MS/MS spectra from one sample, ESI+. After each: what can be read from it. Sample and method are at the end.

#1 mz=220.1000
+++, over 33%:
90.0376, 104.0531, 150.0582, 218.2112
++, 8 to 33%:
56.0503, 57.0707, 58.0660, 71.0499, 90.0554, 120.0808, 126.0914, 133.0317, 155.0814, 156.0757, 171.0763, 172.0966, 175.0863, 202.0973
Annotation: Likely Met-C4:0, CCCC(=O)NC(CCSC)C(=O)O (C9H17NO3S, [M+H]+). Elutes at 3.4 min. Collision energy 30.
Peak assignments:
- 56.0503 C3H6N+
- 57.0707 C4H9+
- 58.0660 C3H8N+
- 71.0499 C4H7O+
- 90.0376 C3H8NS+
- 90.0554 C3H8NO2+
- 104.0531 C4H10NS+
- 120.0808 C8H10N+
- 126.0914 C7H12NO+ (loss of C2H6O2S)
- 133.0317 C5H9O2S+ (loss of C4H9NO)
- 150.0582 C5H12NO2S+ (loss of C4H6O)
- 172.0966 C8H14NO3+ (loss of CH4S)
Candidates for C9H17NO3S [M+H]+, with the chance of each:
- Met-C4:0, CCCC(=O)NC(CCSC)C(=O)O 0.75
- not listed 0.25

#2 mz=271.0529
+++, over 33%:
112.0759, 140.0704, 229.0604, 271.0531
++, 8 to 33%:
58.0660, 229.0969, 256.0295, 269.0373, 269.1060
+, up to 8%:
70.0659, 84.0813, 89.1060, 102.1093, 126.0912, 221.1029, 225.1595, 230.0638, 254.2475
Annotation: Low-mass fragments fit 70.0659 C4H8N+, 58.0660 C3H8N+. The spectrum may be mixed. Elutes at 3.4 min. Collision energy 30.

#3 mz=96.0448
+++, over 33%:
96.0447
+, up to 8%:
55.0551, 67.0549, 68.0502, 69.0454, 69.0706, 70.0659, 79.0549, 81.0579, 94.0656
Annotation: Ion formula probably C5H6NO+. This spectrum alone may not be enough to confirm it. Elutes at 3.4 min. Collision energy 30.

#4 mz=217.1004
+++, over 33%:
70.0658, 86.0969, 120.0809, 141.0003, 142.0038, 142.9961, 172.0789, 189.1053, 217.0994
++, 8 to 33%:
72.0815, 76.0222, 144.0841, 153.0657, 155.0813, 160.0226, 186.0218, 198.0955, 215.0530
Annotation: Neutral losses: CO to 189.1053, CH3NO to 172.0789. Low-mass fragments fit 86.0969 C5H12N+, 72.0815 C4H10N+, 70.0658 C4H8N+. Elutes at 3.4 min. Collision energy 30.

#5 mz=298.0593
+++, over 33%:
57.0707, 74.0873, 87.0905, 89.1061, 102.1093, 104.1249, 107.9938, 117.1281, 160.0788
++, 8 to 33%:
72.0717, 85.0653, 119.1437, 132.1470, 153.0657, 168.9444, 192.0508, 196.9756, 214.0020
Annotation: Low-mass fragments fit 85.0653 C5H9O+, 57.0707 C4H9+. The spectrum may be mixed. Elutes at 3.4 min. Collision energy 30.

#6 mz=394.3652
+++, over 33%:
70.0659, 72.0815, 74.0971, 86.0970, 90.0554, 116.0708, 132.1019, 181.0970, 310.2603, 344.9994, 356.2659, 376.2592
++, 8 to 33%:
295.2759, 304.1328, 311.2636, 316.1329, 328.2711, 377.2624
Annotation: Low-mass fragments fit 116.0708 C5H10NO2+, 90.0554 C3H8NO2+, 86.0970 C5H12N+, 74.0971 C4H12N+, 72.0815 C4H10N+, 70.0659 C4H8N+. Elutes at 3.5 min. Collision energy 30.

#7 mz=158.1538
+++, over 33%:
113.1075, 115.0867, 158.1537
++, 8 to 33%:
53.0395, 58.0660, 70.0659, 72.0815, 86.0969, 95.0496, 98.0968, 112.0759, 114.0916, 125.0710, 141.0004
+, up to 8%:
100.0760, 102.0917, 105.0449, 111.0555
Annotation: C9H20NO+; most likely C9H19NO as [M+H]+. No structure assigned. Some main peaks are unassigned, so the spectrum may be mixed. The spectrum may be mixed. Elutes at 3.5 min. Collision energy 30.

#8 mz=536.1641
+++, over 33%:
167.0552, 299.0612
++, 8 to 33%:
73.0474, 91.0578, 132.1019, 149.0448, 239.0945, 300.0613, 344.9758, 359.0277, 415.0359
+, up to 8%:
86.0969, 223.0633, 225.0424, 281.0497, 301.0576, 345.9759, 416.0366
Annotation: Reads as siloxane background ion. Elutes at 3.5 min. Collision energy 30.

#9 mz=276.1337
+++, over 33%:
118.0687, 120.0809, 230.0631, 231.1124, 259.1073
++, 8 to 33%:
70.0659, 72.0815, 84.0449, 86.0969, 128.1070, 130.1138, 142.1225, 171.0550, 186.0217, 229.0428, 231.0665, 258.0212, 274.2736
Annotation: Ion formula probably C14H18N3O3+. This scan alone may not settle the call. Elutes at 3.5 min. Collision energy 30.
Peak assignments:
- 70.0659 C4H8N+
- 72.0815 C4H10N+
- 84.0449 C4H6NO+
- 86.0969 C5H12N+
- 120.0809 C8H10N+
- 128.1070 C7H14NO+
- 171.0550 C10H7N2O+
- 231.1124 C13H15N2O2+ (loss of CH3NO)
- 259.1073 C14H15N2O3+ (loss of NH3)

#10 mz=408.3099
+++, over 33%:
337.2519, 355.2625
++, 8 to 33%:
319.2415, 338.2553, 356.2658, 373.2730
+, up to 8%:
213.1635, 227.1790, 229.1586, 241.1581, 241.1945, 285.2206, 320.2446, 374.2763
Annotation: Likely 7alpha-hydroxy-3-oxo-5beta-cholan-24-oate, CC(CCC(=O)O)C1CCC2C3C(O)CC4CC(=O)CCC4(C)C3CCC12C or a close isomer (C24H38O4, [M+NH4]+). Likely class: Steroids and steroid derivatives. Elutes at 3.5 min. Collision energy 30.
Peak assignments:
- 213.1635 C16H21+
- 319.2415 C24H31+ (loss of H11NO4)
- 337.2519 C24H33O+ (loss of H9NO3)
- 355.2625 C24H35O2+ (loss of 2 H2O + NH3)
- 373.2730 C24H37O3+ (loss of H2O + NH3)
Candidates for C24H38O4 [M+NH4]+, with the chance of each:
- 12alpha-hydroxy-3-oxo-5beta-cholan-24-oate, CC(CCC(=O)O)C1CCC2C3CCC4CC(=O)CCC4(C)C3CC(O)C12C 0.28
- 7alpha-hydroxy-3-oxo-5beta-cholan-24-oate, CC(CCC(=O)O)C1CCC2C3C(O)CC4CC(=O)CCC4(C)C3CCC12C 0.21
- CC(CCC(=O)O)C1CCC2C3CC(=O)C4CC(O)CCC4(C)C3CCC12C 0.03
- not listed 0.48

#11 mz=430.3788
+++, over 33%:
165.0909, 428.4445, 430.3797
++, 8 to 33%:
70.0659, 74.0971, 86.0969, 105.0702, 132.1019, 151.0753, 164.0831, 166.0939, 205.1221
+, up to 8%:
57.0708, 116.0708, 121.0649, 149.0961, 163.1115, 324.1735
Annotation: Low-mass fragments fit 116.0708 C5H10NO2+, 105.0702 C8H9+, 86.0969 C5H12N+, 74.0971 C4H12N+, 70.0659 C4H8N+. Elutes at 3.5 min. Collision energy 30.

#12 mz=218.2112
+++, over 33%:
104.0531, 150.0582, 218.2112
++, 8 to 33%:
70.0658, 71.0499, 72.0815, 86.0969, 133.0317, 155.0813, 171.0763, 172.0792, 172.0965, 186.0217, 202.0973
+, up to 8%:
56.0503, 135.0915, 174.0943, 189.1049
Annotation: Ion formula probably C12H28NO2+. Some main peaks are unassigned, so the spectrum may be mixed. Elutes at 3.5 min. Collision energy 30.

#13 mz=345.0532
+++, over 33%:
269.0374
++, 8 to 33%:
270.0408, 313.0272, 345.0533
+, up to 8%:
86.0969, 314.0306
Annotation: Ranked ion formulas (unconfirmed): C16H13N2O5S+ 0.51. Top candidate: [M+H]+ of C16H12N2O5S. If C16H13N2O5S+: peaks explained: 313.0272 C15H9N2O4S+, 269.0374 C14H9N2O2S+. Elutes at 3.5 min. Collision energy 30.

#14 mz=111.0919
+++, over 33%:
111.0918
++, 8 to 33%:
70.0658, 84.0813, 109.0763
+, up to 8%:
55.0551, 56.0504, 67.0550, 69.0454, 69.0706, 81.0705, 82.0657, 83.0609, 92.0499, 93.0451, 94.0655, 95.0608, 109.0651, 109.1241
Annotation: Composition C6H11N2+; not identified further. Elutes at 3.6 min. Collision energy 30.
Peak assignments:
- 55.0551 C4H7+ (loss of C2H4N2)
- 56.0504 C3H6N+ (loss of C3H5N)
- 67.0550 C5H7+ (loss of CH4N2)
- 69.0454 C3H5N2+ (loss of C3H6)
- 69.0706 C5H9+ (loss of CH2N2)
- 70.0658 C4H8N+ (loss of C2H3N)
- 82.0657 C5H8N+ (loss of CH3N)
- 83.0609 C4H7N2+ (loss of C2H4)
- 84.0813 C5H10N+ (loss of HCN)
- 94.0655 C6H8N+ (loss of NH3)
- 95.0608 C5H7N2+ (loss of CH4)
- 111.0918 C6H11N2+ (precursor)

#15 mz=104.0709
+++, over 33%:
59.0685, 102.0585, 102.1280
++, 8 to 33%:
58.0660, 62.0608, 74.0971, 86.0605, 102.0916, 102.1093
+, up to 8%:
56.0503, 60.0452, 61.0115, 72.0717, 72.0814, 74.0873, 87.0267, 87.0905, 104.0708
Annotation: C4H10NO2+; most likely C4H9NO2 as [M+H]+. No structure assigned. Some main peaks are unassigned, so the spectrum may be mixed. Elutes at 3.6 min. Collision energy 30.

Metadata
Organism or sample type: Mus musculus gut microbiota
Instrument: Thermo Q Exactive Orbitrap
Dose: 4 g/L
Method: HILIC positive mode
Treatment: 13C-cellulose
Time: 24 h
Material: culture medium of fecal microbiota
Run details: chromatography: HILIC; SeQuant ZIC-HILIC (150 x 2.1mm, 5um)
Data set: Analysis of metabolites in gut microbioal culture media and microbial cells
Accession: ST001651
